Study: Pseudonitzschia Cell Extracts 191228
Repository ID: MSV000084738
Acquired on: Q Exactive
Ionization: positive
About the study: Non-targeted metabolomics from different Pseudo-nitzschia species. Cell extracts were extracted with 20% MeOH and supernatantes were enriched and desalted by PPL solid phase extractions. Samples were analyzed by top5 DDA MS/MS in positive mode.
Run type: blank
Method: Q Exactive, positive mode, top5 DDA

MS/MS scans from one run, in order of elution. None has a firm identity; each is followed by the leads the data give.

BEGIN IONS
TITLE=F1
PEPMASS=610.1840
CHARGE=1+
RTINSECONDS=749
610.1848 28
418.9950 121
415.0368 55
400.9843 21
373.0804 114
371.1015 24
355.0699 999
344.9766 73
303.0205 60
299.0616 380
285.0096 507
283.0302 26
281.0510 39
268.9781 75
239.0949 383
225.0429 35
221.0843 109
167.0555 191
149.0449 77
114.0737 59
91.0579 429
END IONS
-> Likely siloxane background ion.

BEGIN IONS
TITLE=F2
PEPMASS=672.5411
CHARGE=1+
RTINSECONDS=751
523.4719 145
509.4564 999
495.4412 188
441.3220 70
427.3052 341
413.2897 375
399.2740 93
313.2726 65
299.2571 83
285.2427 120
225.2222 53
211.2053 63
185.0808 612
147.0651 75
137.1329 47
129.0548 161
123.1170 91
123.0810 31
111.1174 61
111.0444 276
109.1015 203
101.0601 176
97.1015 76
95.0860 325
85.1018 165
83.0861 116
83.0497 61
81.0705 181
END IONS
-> Best ion formula, uncertain: C38H74NO8+.
Peak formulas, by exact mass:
- 81.0705 C6H9+
- 83.0497 C5H7O+
- 83.0861 C6H11+
- 85.1018 C6H13+
- 95.0860 C7H11+
- 97.1015 C7H13+
- 101.0601 C5H9O2+
- 109.1015 C8H13+
- 111.0444 C6H7O2+
- 111.1174 C8H15+
- 123.1170 C9H15+
- 129.0548 C6H9O3+
- 137.1329 C10H17+
- 147.0651 C6H11O4+
- 185.0808 C9H13O4+
- 225.2222 C15H29O+
- 285.2427 C17H33O3+
- 441.3220 C25H45O6+
- 495.4412 C31H59O4+

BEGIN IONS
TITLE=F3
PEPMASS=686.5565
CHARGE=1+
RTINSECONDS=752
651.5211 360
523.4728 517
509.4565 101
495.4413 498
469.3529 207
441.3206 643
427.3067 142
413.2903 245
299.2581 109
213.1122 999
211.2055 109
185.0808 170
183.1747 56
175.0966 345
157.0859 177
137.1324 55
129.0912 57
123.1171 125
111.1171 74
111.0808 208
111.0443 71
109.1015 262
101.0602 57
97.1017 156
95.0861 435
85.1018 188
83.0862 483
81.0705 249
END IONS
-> Best ion formula, uncertain: C39H76NO8+.
Peak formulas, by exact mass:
- 81.0705 C6H9+
- 83.0862 C6H11+
- 85.1018 C6H13+
- 95.0861 C7H11+
- 97.1017 C7H13+
- 101.0602 C5H9O2+
- 109.1015 C8H13+
- 111.0443 C6H7O2+
- 111.0808 C7H11O+
- 111.1171 C8H15+
- 123.1171 C9H15+
- 129.0912 C7H13O2+
- 137.1324 C10H17+
- 157.0859 C8H13O3+
- 175.0966 C8H15O4+
- 183.1747 C12H23O+
- 185.0808 C9H13O4+
- 211.2055 C14H27O+
- 213.1122 C11H17O4+
- 299.2581 C18H35O3+
- 413.2903 C23H41O6+
- 427.3067 C24H43O6+
- 469.3529 C27H49O6+
- 495.4413 C31H59O4+
- 523.4728 C33H63O4+
- 651.5211 C39H71O7+ (H2O + NH3 lost)

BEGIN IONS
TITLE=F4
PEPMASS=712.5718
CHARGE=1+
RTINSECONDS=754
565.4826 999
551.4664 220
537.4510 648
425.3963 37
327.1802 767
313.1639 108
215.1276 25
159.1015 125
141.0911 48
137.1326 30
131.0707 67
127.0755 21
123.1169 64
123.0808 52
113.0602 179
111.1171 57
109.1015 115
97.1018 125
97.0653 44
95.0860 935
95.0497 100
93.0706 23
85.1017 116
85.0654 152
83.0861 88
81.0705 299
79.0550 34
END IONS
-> Best ion formula, uncertain: C41H78NO8+.

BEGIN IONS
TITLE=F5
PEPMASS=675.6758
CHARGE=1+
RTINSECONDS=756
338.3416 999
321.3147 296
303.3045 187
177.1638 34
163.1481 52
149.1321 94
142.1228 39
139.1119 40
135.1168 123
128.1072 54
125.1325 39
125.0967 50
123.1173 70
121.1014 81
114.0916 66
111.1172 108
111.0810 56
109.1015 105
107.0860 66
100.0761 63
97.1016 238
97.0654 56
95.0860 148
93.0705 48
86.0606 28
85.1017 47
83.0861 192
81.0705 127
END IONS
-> The ion is C44H87N2O2+.

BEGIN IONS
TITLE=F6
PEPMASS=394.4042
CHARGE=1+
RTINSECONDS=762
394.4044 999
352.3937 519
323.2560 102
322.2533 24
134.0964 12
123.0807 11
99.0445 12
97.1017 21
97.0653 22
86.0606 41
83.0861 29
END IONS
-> The ion is C26H52NO+.

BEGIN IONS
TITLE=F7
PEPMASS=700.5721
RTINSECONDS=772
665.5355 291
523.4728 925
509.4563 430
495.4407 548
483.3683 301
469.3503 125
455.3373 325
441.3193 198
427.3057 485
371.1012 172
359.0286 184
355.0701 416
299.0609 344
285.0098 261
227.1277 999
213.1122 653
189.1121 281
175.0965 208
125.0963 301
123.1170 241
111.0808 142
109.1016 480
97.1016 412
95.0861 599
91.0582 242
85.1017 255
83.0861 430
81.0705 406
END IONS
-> Best ion formula, uncertain: C40H78NO8+.
Peak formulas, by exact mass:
- 81.0705 C6H9+
- 83.0861 C6H11+
- 85.1017 C6H13+
- 95.0861 C7H11+
- 97.1016 C7H13+
- 109.1016 C8H13+
- 111.0808 C7H11O+
- 123.1170 C9H15+
- 125.0963 C8H13O+
- 175.0965 C8H15O4+
- 189.1121 C9H17O4+
- 213.1122 C11H17O4+
- 227.1277 C12H19O4+
- 427.3057 C24H43O6+
- 455.3373 C26H47O6+
- 483.3683 C28H51O6+
- 523.4728 C33H63O4+
- 665.5355 C40H73O7+ (H2O + NH3 lost)

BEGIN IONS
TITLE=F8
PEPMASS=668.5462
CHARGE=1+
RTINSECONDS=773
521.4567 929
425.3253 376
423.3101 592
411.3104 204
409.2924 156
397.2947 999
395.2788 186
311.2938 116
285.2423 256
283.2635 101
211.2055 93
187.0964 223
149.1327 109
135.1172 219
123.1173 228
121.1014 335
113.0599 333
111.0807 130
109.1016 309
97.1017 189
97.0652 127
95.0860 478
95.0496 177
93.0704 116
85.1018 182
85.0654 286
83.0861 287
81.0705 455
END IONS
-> Best ion formula, uncertain: C39H74NO7+. Class: Glycerolipids.
Peak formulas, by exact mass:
- 81.0705 C6H9+
- 83.0861 C6H11+
- 85.0654 C5H9O+
- 85.1018 C6H13+
- 93.0704 C7H9+
- 95.0496 C6H7O+
- 95.0860 C7H11+
- 97.0652 C6H9O+
- 97.1017 C7H13+
- 109.1016 C8H13+
- 111.0807 C7H11O+
- 113.0599 C6H9O2+
- 121.1014 C9H13+
- 123.1173 C9H15+
- 135.1172 C10H15+
- 149.1327 C11H17+
- 187.0964 C9H15O4+
- 211.2055 C14H27O+
- 283.2635 C18H35O2+
- 521.4567 C33H61O4+

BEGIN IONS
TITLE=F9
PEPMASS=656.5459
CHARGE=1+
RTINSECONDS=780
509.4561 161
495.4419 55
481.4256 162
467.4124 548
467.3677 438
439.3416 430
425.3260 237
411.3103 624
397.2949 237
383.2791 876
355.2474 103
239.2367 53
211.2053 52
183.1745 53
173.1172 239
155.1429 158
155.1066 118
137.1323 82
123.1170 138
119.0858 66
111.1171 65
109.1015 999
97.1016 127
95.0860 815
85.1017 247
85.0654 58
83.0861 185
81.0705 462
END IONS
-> Best ion formula, uncertain: C38H74NO7+.
Peak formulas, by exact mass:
- 81.0705 C6H9+
- 83.0861 C6H11+
- 85.0654 C5H9O+
- 85.1017 C6H13+
- 95.0860 C7H11+
- 97.1016 C7H13+
- 109.1015 C8H13+
- 111.1171 C8H15+
- 119.0858 C9H11+
- 123.1170 C9H15+
- 137.1323 C10H17+
- 155.1066 C9H15O2+
- 155.1429 C10H19O+
- 173.1172 C9H17O3+
- 183.1745 C12H23O+
- 467.4124 C29H55O4+
- 481.4256 C30H57O4+
- 495.4419 C31H59O4+

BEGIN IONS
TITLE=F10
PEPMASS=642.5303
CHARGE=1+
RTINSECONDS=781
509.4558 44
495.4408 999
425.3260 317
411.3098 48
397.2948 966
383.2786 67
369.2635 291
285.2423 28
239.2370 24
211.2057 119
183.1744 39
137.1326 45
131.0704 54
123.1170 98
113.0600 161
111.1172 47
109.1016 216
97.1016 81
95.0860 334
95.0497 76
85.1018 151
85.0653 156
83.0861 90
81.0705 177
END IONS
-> Best ion formula, uncertain: C37H72NO7+.

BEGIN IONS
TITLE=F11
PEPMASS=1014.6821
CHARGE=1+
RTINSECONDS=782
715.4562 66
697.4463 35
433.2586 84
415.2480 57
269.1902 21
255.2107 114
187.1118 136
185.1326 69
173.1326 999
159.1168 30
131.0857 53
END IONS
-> By mass alone: 173.1326 C13H17+, 131.0857 C10H11+.

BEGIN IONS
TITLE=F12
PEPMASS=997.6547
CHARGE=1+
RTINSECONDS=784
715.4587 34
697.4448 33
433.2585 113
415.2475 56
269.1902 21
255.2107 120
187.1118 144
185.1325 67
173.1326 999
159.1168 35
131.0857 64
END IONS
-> By mass alone: 173.1326 C13H17+, 131.0857 C10H11+.

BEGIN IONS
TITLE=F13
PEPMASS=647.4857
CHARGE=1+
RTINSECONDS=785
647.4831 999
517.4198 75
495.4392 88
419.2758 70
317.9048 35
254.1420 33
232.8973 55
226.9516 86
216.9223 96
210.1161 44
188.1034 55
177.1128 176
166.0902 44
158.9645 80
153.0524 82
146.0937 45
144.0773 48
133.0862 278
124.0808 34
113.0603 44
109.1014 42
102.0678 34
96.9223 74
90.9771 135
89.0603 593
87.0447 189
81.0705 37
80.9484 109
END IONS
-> By mass alone: 144.0773 C5H10N3O2+, 133.0862 C6H13O3+, 113.0603 C6H9O2+, 109.1014 C8H13+, 89.0603 C4H9O2+, 87.0447 C4H7O2+, 81.0705 C6H9+.

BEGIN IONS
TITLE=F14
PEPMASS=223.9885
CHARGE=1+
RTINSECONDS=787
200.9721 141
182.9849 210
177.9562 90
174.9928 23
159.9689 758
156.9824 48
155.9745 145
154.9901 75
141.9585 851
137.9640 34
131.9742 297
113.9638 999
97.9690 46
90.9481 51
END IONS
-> Likely inorganic or metal-containing ion.

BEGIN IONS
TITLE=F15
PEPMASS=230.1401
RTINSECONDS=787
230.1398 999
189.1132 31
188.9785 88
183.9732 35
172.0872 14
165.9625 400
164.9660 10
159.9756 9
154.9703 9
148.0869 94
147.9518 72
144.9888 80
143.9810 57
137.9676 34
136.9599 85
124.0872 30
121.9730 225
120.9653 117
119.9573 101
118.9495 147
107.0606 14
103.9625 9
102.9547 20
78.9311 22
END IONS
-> Best ion formula, uncertain: C12H16N5+. This spectrum alone may not be enough to confirm it.
